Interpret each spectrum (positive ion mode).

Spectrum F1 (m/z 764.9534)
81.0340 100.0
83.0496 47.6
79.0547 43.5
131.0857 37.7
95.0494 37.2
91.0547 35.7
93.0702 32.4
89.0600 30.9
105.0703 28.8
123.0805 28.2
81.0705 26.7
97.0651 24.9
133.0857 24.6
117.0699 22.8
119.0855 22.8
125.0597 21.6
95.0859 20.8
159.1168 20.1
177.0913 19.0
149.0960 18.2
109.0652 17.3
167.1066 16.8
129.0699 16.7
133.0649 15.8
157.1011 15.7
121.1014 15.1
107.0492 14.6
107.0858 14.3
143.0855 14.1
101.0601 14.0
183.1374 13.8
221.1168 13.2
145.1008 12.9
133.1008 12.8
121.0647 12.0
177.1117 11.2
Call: By mass alone: 159.1168 C12H15+, 157.1011 C12H13+, 145.1008 C11H13+, 143.0855 C11H11+, 131.0857 C10H11+, 129.0699 C10H9+, 121.1014 C9H13+, 119.0855 C9H11+, 117.0699 C9H9+, 109.0652 C7H9O+, 107.0858 C8H11+, 105.0703 C8H9+, 101.0601 C5H9O2+, 97.0651 C6H9O+, 95.0859 C7H11+, 95.0494 C6H7O+, 93.0702 C7H9+, 91.0547 C7H7+, 89.0600 C4H9O2+, 83.0496 C5H7O+, 81.0705 C6H9+, 81.0340 C5H5O+, 79.0547 C6H7+. tR 4.7 min.

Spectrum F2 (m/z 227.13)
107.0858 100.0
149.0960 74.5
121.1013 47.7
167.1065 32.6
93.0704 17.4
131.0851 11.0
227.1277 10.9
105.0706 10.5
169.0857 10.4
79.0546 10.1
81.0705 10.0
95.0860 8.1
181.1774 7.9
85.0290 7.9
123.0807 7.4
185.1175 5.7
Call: By mass alone: 123.0807 C8H11O+, 121.1013 C9H13+, 107.0858 C8H11+, 105.0706 C8H9+, 95.0860 C7H11+, 93.0704 C7H9+, 85.0290 C4H5O2+, 81.0705 C6H9+, 79.0546 C6H7+. tR 4.7 min.

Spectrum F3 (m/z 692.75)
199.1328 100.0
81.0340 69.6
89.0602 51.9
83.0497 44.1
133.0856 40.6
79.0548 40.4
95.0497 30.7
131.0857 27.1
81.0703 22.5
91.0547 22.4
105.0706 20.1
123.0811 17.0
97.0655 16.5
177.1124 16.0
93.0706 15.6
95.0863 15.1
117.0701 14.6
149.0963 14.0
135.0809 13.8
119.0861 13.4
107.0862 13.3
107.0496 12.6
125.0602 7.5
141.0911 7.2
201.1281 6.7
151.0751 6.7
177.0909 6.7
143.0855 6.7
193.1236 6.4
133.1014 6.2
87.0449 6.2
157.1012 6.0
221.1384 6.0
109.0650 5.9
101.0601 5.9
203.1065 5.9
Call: By mass alone: 157.1012 C12H13+, 143.0855 C11H11+, 135.0809 C9H11O+, 131.0857 C10H11+, 125.0602 C7H9O2+, 123.0811 C8H11O+, 119.0861 C9H11+, 117.0701 C9H9+, 109.0650 C7H9O+, 107.0862 C8H11+, 107.0496 C7H7O+, 105.0706 C8H9+, 101.0601 C5H9O2+, 97.0655 C6H9O+, 95.0863 C7H11+, 95.0497 C6H7O+, 93.0706 C7H9+, 91.0547 C7H7+, 89.0602 C4H9O2+, 87.0449 C4H7O2+, 83.0497 C5H7O+, 81.0703 C6H9+, 81.0340 C5H5O+, 79.0548 C6H7+. tR 4.7 min.

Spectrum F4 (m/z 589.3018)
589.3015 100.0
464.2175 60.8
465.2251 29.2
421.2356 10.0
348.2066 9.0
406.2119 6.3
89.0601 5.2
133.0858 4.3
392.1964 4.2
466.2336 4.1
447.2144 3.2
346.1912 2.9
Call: By mass alone: 89.0601 C4H9O2+. tR 4.7 min.

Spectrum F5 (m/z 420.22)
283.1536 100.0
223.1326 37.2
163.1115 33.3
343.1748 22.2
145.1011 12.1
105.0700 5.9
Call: By mass alone: 145.1011 C11H13+, 105.0700 C8H9+. tR 4.8 min.

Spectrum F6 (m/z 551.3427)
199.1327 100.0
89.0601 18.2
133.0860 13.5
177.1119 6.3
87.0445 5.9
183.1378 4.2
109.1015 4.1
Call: By mass alone: 89.0601 C4H9O2+, 87.0445 C4H7O2+. tR 4.7 min.

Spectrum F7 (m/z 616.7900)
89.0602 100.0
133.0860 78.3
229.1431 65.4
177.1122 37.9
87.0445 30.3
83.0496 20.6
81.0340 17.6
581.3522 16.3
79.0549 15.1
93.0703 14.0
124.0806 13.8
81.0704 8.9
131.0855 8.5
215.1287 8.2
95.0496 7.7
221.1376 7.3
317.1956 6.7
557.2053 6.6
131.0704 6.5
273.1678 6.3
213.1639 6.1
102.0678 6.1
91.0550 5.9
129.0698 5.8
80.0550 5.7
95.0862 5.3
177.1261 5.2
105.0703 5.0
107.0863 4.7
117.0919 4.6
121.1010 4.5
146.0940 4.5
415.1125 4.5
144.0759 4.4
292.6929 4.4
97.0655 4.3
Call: By mass alone: 131.0855 C10H11+, 129.0698 C10H9+, 95.0862 C7H11+, 95.0496 C6H7O+, 93.0703 C7H9+, 91.0550 C7H7+, 89.0602 C4H9O2+, 87.0445 C4H7O2+, 83.0496 C5H7O+, 81.0704 C6H9+, 81.0340 C5H5O+, 79.0549 C6H7+. tR 4.8 min.

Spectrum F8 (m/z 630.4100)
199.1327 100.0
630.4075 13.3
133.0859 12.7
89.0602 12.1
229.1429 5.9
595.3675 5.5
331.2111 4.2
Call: By mass alone: 89.0602 C4H9O2+. tR 4.7 min.

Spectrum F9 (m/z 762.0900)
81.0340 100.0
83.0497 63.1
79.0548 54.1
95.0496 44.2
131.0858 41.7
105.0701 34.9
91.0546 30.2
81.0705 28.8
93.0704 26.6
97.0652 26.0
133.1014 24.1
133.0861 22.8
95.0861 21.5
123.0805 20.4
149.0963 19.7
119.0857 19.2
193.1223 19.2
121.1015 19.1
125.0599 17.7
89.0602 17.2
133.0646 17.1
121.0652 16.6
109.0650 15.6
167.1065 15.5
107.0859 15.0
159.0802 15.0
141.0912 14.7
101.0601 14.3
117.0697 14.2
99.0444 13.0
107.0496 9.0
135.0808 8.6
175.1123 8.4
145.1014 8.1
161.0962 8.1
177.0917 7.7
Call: By mass alone: 145.1014 C11H13+, 135.0808 C9H11O+, 131.0858 C10H11+, 121.1015 C9H13+, 121.0652 C8H9O+, 119.0857 C9H11+, 117.0697 C9H9+, 109.0650 C7H9O+, 107.0859 C8H11+, 107.0496 C7H7O+, 105.0701 C8H9+, 101.0601 C5H9O2+, 99.0444 C5H7O2+, 97.0652 C6H9O+, 95.0861 C7H11+, 95.0496 C6H7O+, 93.0704 C7H9+, 91.0546 C7H7+, 89.0602 C4H9O2+, 83.0497 C5H7O+, 81.0705 C6H9+, 81.0340 C5H5O+, 79.0548 C6H7+. tR 4.7 min.

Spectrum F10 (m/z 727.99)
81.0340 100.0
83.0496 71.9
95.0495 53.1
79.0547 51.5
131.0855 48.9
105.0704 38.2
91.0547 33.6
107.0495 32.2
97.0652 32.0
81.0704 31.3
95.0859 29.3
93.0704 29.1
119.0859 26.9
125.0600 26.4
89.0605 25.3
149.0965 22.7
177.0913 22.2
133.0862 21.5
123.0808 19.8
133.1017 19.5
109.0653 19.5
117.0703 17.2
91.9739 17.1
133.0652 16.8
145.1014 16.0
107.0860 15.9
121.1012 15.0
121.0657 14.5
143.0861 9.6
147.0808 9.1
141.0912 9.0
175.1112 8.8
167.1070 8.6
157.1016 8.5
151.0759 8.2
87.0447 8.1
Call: By mass alone: 157.1016 C12H13+, 149.0965 C10H13O+, 145.1014 C11H13+, 143.0861 C11H11+, 131.0855 C10H11+, 125.0600 C7H9O2+, 123.0808 C8H11O+, 121.1012 C9H13+, 121.0657 C8H9O+, 119.0859 C9H11+, 117.0703 C9H9+, 109.0653 C7H9O+, 107.0860 C8H11+, 107.0495 C7H7O+, 105.0704 C8H9+, 97.0652 C6H9O+, 95.0859 C7H11+, 95.0495 C6H7O+, 93.0704 C7H9+, 91.0547 C7H7+, 89.0605 C4H9O2+, 87.0447 C4H7O2+, 83.0496 C5H7O+, 81.0704 C6H9+, 81.0340 C5H5O+, 79.0547 C6H7+. tR 4.7 min.

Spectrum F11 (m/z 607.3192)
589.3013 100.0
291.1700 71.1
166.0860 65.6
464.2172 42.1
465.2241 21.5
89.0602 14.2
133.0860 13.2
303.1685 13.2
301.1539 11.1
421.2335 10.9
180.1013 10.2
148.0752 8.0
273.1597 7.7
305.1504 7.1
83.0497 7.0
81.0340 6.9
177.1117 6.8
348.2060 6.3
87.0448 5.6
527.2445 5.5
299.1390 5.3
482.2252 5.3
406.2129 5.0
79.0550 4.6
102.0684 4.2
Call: By mass alone: 89.0602 C4H9O2+, 87.0448 C4H7O2+, 83.0497 C5H7O+, 81.0340 C5H5O+. tR 4.7 min.

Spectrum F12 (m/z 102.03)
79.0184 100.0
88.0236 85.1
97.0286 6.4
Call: Unassigned. tR 4.7 min.

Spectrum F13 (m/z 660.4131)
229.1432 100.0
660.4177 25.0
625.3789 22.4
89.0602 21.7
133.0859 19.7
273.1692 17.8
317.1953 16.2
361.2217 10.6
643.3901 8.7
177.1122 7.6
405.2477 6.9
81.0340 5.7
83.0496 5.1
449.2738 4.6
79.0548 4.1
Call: By mass alone: 89.0602 C4H9O2+, 83.0496 C5H7O+, 81.0340 C5H5O+. tR 4.7 min.

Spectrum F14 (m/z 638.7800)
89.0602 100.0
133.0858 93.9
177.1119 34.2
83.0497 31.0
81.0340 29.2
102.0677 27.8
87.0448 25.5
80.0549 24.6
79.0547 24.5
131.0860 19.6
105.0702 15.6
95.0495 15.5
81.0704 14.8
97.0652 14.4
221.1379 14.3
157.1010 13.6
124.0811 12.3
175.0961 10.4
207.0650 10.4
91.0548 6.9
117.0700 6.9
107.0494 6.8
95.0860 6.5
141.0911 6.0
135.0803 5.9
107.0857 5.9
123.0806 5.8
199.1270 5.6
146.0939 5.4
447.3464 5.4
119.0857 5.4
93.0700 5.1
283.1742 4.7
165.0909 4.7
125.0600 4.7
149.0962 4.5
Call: By mass alone: 157.1010 C12H13+, 131.0860 C10H11+, 119.0857 C9H11+, 117.0700 C9H9+, 107.0857 C8H11+, 107.0494 C7H7O+, 105.0702 C8H9+, 97.0652 C6H9O+, 95.0860 C7H11+, 95.0495 C6H7O+, 93.0700 C7H9+, 91.0548 C7H7+, 89.0602 C4H9O2+, 87.0448 C4H7O2+, 83.0497 C5H7O+, 81.0704 C6H9+, 81.0340 C5H5O+, 79.0547 C6H7+. tR 4.7 min.

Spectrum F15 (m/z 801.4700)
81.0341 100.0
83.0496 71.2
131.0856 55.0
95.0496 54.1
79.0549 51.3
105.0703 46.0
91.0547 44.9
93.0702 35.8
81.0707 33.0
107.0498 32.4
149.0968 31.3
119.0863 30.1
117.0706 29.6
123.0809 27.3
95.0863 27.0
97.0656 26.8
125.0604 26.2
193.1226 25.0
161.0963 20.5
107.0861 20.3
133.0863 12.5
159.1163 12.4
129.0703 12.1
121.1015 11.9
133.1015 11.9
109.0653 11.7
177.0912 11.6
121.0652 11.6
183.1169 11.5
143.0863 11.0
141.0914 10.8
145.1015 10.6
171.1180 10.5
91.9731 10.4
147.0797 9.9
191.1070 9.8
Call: By mass alone: 159.1163 C12H15+, 149.0968 C10H13O+, 145.1015 C11H13+, 143.0863 C11H11+, 141.0914 C8H13O2+, 131.0856 C10H11+, 129.0703 C10H9+, 125.0604 C7H9O2+, 123.0809 C8H11O+, 121.1015 C9H13+, 121.0652 C8H9O+, 119.0863 C9H11+, 117.0706 C9H9+, 109.0653 C7H9O+, 107.0861 C8H11+, 107.0498 C7H7O+, 105.0703 C8H9+, 97.0656 C6H9O+, 95.0863 C7H11+, 95.0496 C6H7O+, 93.0702 C7H9+, 91.0547 C7H7+, 83.0496 C5H7O+, 81.0707 C6H9+, 81.0341 C5H5O+, 79.0549 C6H7+. tR 4.7 min.

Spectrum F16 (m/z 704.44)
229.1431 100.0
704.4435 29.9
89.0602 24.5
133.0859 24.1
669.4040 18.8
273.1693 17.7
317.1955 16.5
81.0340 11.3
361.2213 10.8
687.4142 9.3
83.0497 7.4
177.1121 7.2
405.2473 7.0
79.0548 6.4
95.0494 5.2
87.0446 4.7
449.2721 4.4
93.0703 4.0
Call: By mass alone: 95.0494 C6H7O+, 89.0602 C4H9O2+, 83.0497 C5H7O+, 81.0340 C5H5O+, 79.0548 C6H7+. tR 4.7 min.

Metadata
Organism or sample type: Homo sapiens
Instrument: Q Exactive
This injection: method: Q Exactive; material: feces
Title: AMG SeedGrant
Accession: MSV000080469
